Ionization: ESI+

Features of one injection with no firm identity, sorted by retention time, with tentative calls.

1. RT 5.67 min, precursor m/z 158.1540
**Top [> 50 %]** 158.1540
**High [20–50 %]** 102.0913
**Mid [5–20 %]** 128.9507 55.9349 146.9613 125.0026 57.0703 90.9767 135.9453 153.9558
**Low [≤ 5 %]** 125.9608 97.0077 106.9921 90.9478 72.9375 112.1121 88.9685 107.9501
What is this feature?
Ion C9H20NO+, likely [M+H]+ of C9H19NO; structure open.

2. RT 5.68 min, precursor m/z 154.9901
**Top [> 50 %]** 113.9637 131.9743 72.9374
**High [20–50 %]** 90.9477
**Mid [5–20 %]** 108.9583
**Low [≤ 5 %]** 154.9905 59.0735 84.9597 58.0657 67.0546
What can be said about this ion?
Reads as inorganic or metal-containing ion.

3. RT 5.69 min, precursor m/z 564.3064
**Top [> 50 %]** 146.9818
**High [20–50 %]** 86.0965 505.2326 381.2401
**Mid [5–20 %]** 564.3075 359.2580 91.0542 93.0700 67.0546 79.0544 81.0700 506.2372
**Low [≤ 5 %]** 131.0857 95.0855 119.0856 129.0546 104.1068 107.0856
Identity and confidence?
Probably LPC 20:5, C28H48NO7P, as [M+Na]+.
Fragment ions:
- 67.0546 C5H7+
- 79.0544 C6H7+
- 81.0700 C6H9+
- 86.0965 C5H12N+
- 91.0542 C7H7+
- 93.0700 C7H9+
- 95.0855 C7H11+
- 104.1068 C5H14NO+
- 107.0856 C8H11+
- 119.0856 C9H11+
- 129.0546 C6H9O3+
- 131.0857 C10H11+
- 146.9818 C2H5NaO4P+
- 359.2580 C23H35O3+
- 505.2326 C25H39NaO7P+ (C3H9N lost)
- 564.3075 precursor

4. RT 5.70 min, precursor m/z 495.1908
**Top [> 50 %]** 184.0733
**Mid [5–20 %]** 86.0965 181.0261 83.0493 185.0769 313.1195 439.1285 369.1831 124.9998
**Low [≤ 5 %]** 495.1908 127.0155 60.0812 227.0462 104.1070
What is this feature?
Fragments with one fitting formula: 86.0965 C5H12N+, 83.0493 C5H7O+. No confident formula. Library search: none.

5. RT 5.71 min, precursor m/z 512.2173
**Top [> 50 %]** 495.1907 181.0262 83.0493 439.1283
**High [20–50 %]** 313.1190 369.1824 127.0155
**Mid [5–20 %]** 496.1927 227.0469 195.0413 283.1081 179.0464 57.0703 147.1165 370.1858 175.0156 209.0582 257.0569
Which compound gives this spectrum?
Neutral losses: NH3 to 495.1907. Fragments with one fitting formula: 147.1165 C11H15+, 83.0493 C5H7O+, 57.0703 C4H9+. Ranked ion formulas (unconfirmed): C27H34ClF3NO3+ (score 0.13, explains 93%). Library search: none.

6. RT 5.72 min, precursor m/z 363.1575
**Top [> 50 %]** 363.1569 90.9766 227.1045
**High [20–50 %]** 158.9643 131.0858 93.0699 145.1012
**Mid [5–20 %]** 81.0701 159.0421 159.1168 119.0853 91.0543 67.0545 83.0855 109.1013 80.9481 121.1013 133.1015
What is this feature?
Ion formula probably C21H24NaO4+. A better scan would help confirm this.
Candidates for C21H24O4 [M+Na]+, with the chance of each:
- COc1cc(CCc2ccccc2)c(C(=O)O)c(O)c1CC=C(C)C, p=0.12
- none of these, p=0.88
Fragment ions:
- 67.0545 C5H7+
- 81.0701 C6H9+
- 83.0855 C6H11+
- 91.0543 C7H7+
- 93.0699 C7H9+
- 109.1013 C8H13+
- 119.0853 C9H11+
- 121.1013 C9H13+
- 131.0858 C10H11+
- 133.1015 C10H13+
- 145.1012 C11H13+
- 159.0421 C8H8NaO2+
- 159.1168 C12H15+
- 227.1045 C13H16NaO2+
- 363.1569 precursor

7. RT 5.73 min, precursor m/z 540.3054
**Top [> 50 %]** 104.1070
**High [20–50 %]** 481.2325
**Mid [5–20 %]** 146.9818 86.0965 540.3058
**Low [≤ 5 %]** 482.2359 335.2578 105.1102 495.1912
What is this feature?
Ion C26H48NNaO7P+, likely [M+Na]+ of C26H48NO7P; structure open.
Fragment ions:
- 86.0965 C5H12N+
- 104.1070 C5H14NO+
- 146.9818 C2H5NaO4P+
- 481.2325 C23H39NaO7P+ (C3H9N lost)
- 540.3058 precursor

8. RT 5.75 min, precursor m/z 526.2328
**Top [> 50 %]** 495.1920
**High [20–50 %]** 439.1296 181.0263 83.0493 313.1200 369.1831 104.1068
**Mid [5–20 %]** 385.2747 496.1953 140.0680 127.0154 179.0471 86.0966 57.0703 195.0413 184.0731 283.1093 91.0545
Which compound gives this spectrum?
Neutral losses: CH5N to 495.1920. Fragments with one fitting formula: 104.1068 C5H14NO+, 91.0545 C7H7+, 86.0966 C5H12N+, 83.0493 C5H7O+, 57.0703 C4H9+. Ranked ion formulas (unconfirmed): C22H42NO9P2+ (score 0.21, explains 89%). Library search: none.
